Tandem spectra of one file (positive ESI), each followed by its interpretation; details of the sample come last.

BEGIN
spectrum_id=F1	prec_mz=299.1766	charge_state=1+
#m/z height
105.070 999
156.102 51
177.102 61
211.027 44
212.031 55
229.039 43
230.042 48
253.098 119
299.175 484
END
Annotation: Tentative composition C18H23N2O2+. (p = 0.57). It comes off at 7.0 min.
Peak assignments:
- 105.070 C8H9+ loss of C10H14N2O2
- 156.102 C8H14NO2+ loss of C10H9N
- 177.102 C10H13N2O+ loss of C8H10O
- 299.175 C18H23N2O2+ precursor

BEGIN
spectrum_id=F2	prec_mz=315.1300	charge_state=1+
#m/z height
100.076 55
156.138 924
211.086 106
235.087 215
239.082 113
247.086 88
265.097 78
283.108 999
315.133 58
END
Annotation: Low-mass fragments fit 156.138 C9H18NO+, 100.076 C5H10NO+. It comes off at 7.1 min.

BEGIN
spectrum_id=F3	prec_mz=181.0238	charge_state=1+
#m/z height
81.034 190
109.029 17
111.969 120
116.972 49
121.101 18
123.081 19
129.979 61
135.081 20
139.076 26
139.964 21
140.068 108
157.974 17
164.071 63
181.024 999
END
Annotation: Low-mass fragments fit 109.029 C6H5O2+, 81.034 C5H5O+. It comes off at 7.0 min.

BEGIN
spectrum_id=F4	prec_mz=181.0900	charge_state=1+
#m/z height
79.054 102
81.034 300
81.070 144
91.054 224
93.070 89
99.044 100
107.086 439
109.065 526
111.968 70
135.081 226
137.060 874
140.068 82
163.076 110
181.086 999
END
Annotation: No confident match or formula. It comes off at 7.2 min.

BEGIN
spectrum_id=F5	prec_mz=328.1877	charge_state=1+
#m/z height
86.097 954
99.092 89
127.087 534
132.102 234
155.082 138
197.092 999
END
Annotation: C15H26N3O5+; most likely C15H25N3O5 as [M+H]+. No structure assigned. A better scan would help confirm this. (p = 0.72). It comes off at 7.5 min.
Peak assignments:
- 86.097 C5H12N+
- 99.092 C5H11N2+
- 127.087 C6H11N2O+
- 132.102 C6H14NO2+ loss of C9H12N2O3
- 155.082 C7H11N2O2+ loss of C8H15NO3
- 197.092 C9H13N2O3+ loss of C6H13NO2

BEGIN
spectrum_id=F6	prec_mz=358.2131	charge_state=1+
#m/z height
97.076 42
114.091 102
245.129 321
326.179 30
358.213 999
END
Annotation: Ranked ion formulas (unconfirmed): C20H28N3O3+ (82% of fragment height). If right, neutral C20H27N3O3, [M+H]+. If C20H28N3O3+: assigned ions: 245.129 C14H17N2O2+, 114.091 C6H12NO+, 97.076 C5H9N2+. It comes off at 7.1 min.

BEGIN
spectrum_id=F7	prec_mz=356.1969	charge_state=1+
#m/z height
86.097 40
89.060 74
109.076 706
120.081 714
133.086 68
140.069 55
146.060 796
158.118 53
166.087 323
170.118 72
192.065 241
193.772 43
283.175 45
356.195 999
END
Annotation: Ranked ion formulas (unconfirmed): C20H26N3O3+ (81% of fragment height). If right, neutral C20H25N3O3, [M+H]+. If C20H26N3O3+: fragment formulas: 192.065 C10H10NO3+, 170.118 C9H16NO2+, 166.087 C9H12NO2+, 158.118 C8H16NO2+, 146.060 C9H8NO+, 120.081 C8H10N+, 109.076 C6H9N2+, 86.097 C5H12N+. It comes off at 7.1 min.

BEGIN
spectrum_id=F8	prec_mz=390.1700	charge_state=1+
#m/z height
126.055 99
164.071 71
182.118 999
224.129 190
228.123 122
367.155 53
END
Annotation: Ranked ion formulas (unconfirmed): C24H24NO4+ (84% of fragment height); C16H28N3O6S+ (87% of fragment height). If C24H24NO4+: fragments: 224.129 C12H18NO3+, 182.118 C10H16NO2+, 164.071 C9H10NO2+, 126.055 C6H8NO2+. It comes off at 7.0 min.

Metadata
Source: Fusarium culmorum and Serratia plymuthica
Instrument: Q-Exactive
Preparation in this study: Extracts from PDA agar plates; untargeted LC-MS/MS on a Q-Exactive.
Treatment: co-culture interaction zone
Medium: PDA agar
Dataset: Fusarium - Serratia Interaction
Accession: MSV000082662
